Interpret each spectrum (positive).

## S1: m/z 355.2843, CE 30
[[69.071,165] (C5H9+) / [79.976,177] / [95.086,299] (C7H11+) / [109.102,271] (C8H13+) / [113.030,174] / [129.055,999] (C6H9O3+) / [135.145,181] / [177.092,166] (C11H13O2+) / [179.820,190] / [249.185,617] / [253.253,582] (C17H33O+)]
What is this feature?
Tentative composition C21H39O4+. The call may need more than this one scan. RT 14.3 min.

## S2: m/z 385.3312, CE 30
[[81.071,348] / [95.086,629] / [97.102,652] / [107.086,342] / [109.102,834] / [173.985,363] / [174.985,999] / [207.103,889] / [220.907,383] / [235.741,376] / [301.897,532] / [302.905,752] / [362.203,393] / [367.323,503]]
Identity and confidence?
Tentative composition C23H45O4+. RT 14.0 min.

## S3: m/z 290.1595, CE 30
[[57.071,135] (C4H9+) / [69.071,632] (C5H9+) / [70.074,271] / [97.101,133] (C7H13+) / [111.045,131] (C6H7O2+) / [111.117,999] (C8H15+) / [112.121,549] / [113.124,372] / [167.107,148] (C10H15O2+) / [169.086,717] (C9H13O3+) / [224.927,642] / [226.928,262] / [227.128,163] (C12H19O4+ (CH5NO2 lost)) / [266.974,147]]
What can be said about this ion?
Tentative composition C13H24NO6+. RT 13.9 min.

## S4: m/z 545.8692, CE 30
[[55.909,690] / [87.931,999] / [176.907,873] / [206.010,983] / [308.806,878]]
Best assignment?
Reads as inorganic or metal-containing ion. RT 14.5 min.

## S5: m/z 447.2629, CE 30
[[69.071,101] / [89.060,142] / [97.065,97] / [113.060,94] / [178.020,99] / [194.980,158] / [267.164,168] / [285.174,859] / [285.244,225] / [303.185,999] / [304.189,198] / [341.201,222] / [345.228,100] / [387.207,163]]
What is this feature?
Unassigned. RT 13.8 min.

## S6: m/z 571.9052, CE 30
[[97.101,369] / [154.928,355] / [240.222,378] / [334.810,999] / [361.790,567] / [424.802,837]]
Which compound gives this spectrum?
Reads as inorganic or metal-containing ion. RT 14.5 min.

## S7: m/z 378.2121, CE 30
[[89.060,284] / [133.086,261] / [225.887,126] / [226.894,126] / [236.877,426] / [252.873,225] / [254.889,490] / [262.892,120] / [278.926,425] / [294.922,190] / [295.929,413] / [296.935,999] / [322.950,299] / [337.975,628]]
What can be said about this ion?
Not annotated. RT 13.9 min.

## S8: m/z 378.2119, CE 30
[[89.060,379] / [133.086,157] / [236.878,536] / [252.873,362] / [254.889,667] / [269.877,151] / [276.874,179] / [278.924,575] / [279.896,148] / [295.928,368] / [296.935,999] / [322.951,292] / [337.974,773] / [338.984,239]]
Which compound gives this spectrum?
No confident match or formula. RT 14.4 min.

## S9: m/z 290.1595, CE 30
[[57.071,179] (C4H9+) / [69.071,911] (C5H9+) / [70.074,401] / [85.102,185] (C6H13+) / [97.102,191] (C7H13+) / [111.118,999] (C8H15+) / [112.121,902] / [113.124,322] / [127.076,171] (C7H11O2+) / [169.086,943] (C9H13O3+) / [224.927,829] / [226.928,324] / [227.128,309] (C12H19O4+ (CH5NO2 lost)) / [266.975,229]]
Best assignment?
Tentative composition C13H24NO6+. RT 14.3 min.

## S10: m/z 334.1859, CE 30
[[69.071,534] (C5H9+) / [89.060,999] (C4H9O2+) / [95.086,547] (C7H11+) / [97.065,777] (C6H9O+) / [101.060,789] (C5H9O2+) / [113.060,797] (C6H9O2+) / [115.076,688] (C6H11O2+) / [131.071,667] (C6H11O3+) / [149.024,584] (C8H5O3+) / [232.926,902] / [250.937,901] / [252.922,855] / [253.867,928] / [271.877,516]]
Annotation?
Tentative composition C15H28NO7+. The call may need more than this one scan. RT 13.9 min.

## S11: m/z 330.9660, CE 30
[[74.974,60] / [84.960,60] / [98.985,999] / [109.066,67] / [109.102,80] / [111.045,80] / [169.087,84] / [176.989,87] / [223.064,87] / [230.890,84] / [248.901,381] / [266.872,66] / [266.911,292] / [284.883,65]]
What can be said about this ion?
Reads as inorganic or metal-containing ion. RT 14.0 min.

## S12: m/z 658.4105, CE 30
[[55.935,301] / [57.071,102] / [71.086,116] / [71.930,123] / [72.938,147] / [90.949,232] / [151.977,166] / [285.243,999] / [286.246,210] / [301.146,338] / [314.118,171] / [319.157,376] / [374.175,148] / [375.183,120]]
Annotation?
No annotation. RT 13.7 min.

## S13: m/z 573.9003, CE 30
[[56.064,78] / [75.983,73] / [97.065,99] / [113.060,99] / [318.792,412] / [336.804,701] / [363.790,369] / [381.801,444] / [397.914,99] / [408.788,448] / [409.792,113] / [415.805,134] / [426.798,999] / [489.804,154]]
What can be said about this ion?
Reads as inorganic or metal-containing ion. RT 14.2 min.

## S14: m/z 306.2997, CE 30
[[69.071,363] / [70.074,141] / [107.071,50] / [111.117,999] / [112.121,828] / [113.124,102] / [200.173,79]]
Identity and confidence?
Unassigned. The spectrum may be mixed. RT 14.2 min.

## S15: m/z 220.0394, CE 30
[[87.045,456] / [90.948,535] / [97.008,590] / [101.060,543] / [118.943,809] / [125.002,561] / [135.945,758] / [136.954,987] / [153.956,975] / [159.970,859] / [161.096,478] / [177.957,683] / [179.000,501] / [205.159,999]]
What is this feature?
Probably not a sample metabolite as such: iron adduct ion, FeC7H16O4+. RT 14.0 min.

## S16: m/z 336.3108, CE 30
[[57.071,267] (C4H9+) / [69.071,107] (C5H9+) / [71.086,295] (C5H11+) / [85.102,181] (C6H13+) / [89.061,999] / [97.065,150] (C6H9O+) / [101.060,163] (C5H9O2+) / [107.071,119] (C4H11O3+) / [111.118,140] (C8H15+) / [115.076,117] (C6H11O2+) / [123.081,90] (C8H11O+) / [133.086,226] / [151.097,608] (C6H15O4+) / [252.923,134]]
Which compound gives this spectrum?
[M+NH4]+ of C18H38O4; probably Triethylene Glycol Monododecyl Ether, CCCCCCCCCCCCOCCOCCOCCO or a near isomer. Likely class: Organooxygen compounds. RT 13.8 min.
Chance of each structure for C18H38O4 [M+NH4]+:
- Triethylene Glycol Monododecyl Ether, CCCCCCCCCCCCOCCOCCOCCO 75%
- 2-[2-[2-(10-methylundecoxy)ethoxy]ethoxy]ethanol, CC(C)CCCCCCCCCOCCOCCOCCO 3%
- other 22%

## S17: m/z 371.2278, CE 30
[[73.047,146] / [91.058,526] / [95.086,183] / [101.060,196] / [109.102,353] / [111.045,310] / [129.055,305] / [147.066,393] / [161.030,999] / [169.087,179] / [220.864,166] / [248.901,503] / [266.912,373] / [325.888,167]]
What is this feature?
Unknown. RT 13.8 min.

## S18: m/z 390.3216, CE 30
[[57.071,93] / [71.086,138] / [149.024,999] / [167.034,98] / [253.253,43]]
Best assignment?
Ion C21H44NO5+, likely [M+NH4]+ of C21H40O5; structure open. RT 14.3 min.

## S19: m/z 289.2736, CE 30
[[55.055,46] (C4H7+) / [57.071,76] (C4H9+) / [69.071,735] (C5H9+) / [70.074,303] / [71.086,59] (C5H11+) / [83.086,51] (C6H11+) / [89.060,49] / [107.071,47] (C4H11O3+) / [111.117,999] (C8H15+) / [112.121,898] / [113.124,88] / [169.086,128] / [224.927,182] / [227.129,56]]
Best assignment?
Tentative composition C17H37O3+. The call may need more than this one scan. The spectrum may be mixed. RT 14.1 min.
Chance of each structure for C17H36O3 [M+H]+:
- 2-(2-tridecoxyethoxy)ethanol, CCCCCCCCCCCCCOCCOCCO 16%
- other 84%

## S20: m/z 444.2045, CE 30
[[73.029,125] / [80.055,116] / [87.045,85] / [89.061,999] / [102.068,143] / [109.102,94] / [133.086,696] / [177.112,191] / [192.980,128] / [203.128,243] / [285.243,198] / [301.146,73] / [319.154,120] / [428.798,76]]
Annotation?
Unassigned. RT 13.8 min.

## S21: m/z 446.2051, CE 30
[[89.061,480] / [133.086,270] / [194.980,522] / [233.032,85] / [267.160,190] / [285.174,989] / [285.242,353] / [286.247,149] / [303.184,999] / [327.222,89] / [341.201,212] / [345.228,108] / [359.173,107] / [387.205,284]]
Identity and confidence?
Tentative formulas, best first: C19H33N3O7P+ 0.34. The spectrum may be mixed. RT 13.8 min.

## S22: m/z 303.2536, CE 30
[[69.071,245] (C5H9+) / [111.117,999] (C8H15+) / [199.170,76] (C12H23O2+)]
What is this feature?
Tentative composition C17H35O4+. RT 13.7 min.

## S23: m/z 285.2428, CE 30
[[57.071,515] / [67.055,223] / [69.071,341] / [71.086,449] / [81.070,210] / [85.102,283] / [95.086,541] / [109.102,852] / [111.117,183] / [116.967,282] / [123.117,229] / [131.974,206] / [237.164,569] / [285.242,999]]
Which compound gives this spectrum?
No annotation. RT 13.7 min.

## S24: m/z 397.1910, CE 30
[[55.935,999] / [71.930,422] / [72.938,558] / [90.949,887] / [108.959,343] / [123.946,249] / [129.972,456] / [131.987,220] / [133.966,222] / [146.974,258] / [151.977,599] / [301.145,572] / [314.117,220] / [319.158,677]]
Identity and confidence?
Probably not a sample metabolite as such: iron adduct ion, FeC16H38N2O3Cl+. RT 13.7 min.

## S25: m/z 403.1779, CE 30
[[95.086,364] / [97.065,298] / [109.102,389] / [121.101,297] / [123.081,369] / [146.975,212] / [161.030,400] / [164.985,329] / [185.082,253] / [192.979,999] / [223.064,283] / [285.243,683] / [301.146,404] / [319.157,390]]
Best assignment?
Unassigned. RT 13.7 min.

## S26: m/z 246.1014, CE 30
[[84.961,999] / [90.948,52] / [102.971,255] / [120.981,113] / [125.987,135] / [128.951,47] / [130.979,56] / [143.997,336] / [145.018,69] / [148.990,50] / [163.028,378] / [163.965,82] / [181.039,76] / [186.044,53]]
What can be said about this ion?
Probably not a sample metabolite as such: calcium adduct ion, CaC9H20NO4+. RT 14.1 min.

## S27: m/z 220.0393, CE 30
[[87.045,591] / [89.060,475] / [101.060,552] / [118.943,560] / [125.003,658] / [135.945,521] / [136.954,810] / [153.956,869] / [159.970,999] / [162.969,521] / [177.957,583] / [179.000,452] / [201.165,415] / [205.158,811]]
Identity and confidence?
Probably not a sample metabolite as such: iron adduct ion, FeC7H16O4+. RT 14.4 min.

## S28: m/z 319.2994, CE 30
[[69.071,213] (C5H9+) / [111.117,999] (C8H15+) / [129.128,209] (C8H17O+) / [199.169,150]]
What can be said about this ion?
Tentative composition C22H39O+. RT 14.2 min.

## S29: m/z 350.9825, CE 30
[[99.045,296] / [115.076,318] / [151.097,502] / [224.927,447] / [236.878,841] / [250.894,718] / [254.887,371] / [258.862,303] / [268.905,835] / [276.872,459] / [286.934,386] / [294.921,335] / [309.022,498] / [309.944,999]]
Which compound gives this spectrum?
Reads as inorganic or metal-containing ion. RT 14.0 min.

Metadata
Species named by the depositors: Reticulitermes speratus
Mass spectrometer: Q Exactive
Sample: tissue: Queen food; organism: Reticulitermes speratus; isolate: QF_MT552
Repository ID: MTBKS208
